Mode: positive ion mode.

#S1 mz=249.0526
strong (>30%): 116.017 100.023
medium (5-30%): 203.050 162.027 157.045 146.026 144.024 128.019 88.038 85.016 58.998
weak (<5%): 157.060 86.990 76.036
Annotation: Ion formula C8H13N2O5S+; adduct and structure open. This scan alone may not settle the call. Observed at 6.2 min.

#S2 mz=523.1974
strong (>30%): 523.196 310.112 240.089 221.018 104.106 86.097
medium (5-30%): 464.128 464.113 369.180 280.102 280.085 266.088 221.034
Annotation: Small ions: 104.106 C5H14NO+, 86.097 C5H12N+. Observed at 6.2 min.

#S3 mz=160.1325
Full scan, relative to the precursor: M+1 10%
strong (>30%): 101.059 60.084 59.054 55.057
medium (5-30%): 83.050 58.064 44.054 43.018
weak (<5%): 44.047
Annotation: Ion formula C8H18NO2+; adduct and structure open. This scan alone may not settle the call. Some main peaks are unassigned, so the spectrum may be mixed. Observed at 6.2 min.

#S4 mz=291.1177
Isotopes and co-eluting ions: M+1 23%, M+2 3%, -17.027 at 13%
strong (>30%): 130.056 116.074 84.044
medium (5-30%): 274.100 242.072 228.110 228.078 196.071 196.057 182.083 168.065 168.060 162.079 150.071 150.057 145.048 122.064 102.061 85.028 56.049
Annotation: C11H19N2O7+; most likely C11H18N2O7 as [M+H]+. No structure assigned. Some main peaks are unassigned, so the spectrum may be mixed. Observed at 6.3 min.

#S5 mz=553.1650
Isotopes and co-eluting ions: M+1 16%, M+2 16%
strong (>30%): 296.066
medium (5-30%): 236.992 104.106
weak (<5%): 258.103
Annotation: Best ion formula, uncertain: C16H40KN2O12P2+. This ion alone may not settle the call. Observed at 6.3 min.
Fragment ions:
104.106: C5H14NO+

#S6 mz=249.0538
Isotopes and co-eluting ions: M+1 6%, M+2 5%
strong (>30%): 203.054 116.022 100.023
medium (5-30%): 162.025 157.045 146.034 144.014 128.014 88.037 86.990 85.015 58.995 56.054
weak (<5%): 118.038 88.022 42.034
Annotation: Ion formula C8H13N2O5S+; adduct and structure open. This scan alone may not settle the call. Observed at 6.3 min.

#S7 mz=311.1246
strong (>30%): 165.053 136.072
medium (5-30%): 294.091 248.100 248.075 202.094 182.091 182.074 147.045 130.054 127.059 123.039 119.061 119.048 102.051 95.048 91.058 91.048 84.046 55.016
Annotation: Likely Glutamyltyrosine, NC(CCC(=O)NC(Cc1ccc(O)cc1)C(=O)O)C(=O)O (C14H18N2O6, [M+H]+). This scan alone may not settle the call. Observed at 6.3 min.
Fragment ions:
147.045: C9H7O2+
123.039: C2H7N2O4+
119.061: C7H7N2+
95.048: C6H7O+ (*c1ccc(O)cc1)
Possible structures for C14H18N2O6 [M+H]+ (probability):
83% Glutamyltyrosine, NC(CCC(=O)NC(Cc1ccc(O)cc1)C(=O)O)C(=O)O
17% other

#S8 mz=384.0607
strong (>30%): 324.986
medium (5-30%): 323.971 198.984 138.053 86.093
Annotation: Losses from the precursor: C3H9N to 324.986. Formula candidates: C18H14ClF3NO3+ (score 0.28, explains 72%). Observed at 6.3 min.

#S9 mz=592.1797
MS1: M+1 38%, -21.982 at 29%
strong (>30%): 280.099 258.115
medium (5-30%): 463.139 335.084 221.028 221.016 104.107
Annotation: Losses from the precursor: C5H7NO3 to 463.139. Small ions: 104.107 C5H14NO+. Formula candidates: C23H34N3O13S+ (score 0.14, explains 100%). Observed at 6.3 min.

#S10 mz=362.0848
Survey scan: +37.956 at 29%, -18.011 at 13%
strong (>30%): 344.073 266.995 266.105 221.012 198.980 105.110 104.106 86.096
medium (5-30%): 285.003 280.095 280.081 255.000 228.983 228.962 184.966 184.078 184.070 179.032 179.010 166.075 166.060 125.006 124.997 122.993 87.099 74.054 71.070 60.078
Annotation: Losses from the precursor: H2O to 344.073. Small ions: 104.106 C5H14NO+, 86.096 C5H12N+. Observed at 6.3 min.

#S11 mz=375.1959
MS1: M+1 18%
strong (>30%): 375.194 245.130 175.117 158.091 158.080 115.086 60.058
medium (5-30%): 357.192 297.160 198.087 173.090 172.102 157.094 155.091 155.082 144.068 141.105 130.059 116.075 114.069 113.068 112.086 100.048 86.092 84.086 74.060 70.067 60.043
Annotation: Small ions: 115.086 C5H11N2O+, 74.060 C3H8NO+. Observed at 6.3 min.

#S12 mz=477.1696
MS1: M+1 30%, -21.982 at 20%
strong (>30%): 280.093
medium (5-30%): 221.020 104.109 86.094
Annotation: Formula candidates: C19H29N2O12+ (score 0.09, explains 66%). Observed at 6.3 min.

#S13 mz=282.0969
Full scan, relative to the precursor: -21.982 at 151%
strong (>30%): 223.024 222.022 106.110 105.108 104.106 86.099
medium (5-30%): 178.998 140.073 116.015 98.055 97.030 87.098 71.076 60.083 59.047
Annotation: Losses from the precursor: C3H9N to 223.024. Observed at 6.3 min.

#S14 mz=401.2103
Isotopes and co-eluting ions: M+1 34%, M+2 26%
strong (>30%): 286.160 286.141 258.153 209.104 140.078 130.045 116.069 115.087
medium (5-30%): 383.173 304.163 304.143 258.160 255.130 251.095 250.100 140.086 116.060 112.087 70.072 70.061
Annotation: C16H29N6O6+; most likely C16H28N6O6 as [M+H]+. No structure assigned. This scan alone may not settle the call. Observed at 6.3 min.
Fragment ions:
258.160: C15H20N3O+
255.130: C7H19N4O6+
209.104: C9H13N4O2+
115.087: C5H11N2O+
112.087: C5H10N3+

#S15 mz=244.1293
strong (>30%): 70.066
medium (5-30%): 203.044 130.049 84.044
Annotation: [M+H]+ of C10H17N3O4; probably Pro-Gln, NC(=O)CCC(NC(=O)C1CCCN1)C(=O)O or a near isomer. Observed at 6.3 min.
Fragment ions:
130.049: C5H8NO3+
84.044: C4H6NO+
70.066: C4H8N+
Possible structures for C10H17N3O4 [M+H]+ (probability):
82% Pro-Gln, NC(=O)CCC(NC(=O)C1CCCN1)C(=O)O
18% other

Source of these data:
Species: Homo sapiens
Mass spectrometer: ABI Sciex 6600 TripleTOF
Study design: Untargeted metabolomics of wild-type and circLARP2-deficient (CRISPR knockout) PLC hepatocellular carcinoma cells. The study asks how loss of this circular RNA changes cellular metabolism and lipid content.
Genotype: circLARP2 knockout
Material: Cultured cells
Strain: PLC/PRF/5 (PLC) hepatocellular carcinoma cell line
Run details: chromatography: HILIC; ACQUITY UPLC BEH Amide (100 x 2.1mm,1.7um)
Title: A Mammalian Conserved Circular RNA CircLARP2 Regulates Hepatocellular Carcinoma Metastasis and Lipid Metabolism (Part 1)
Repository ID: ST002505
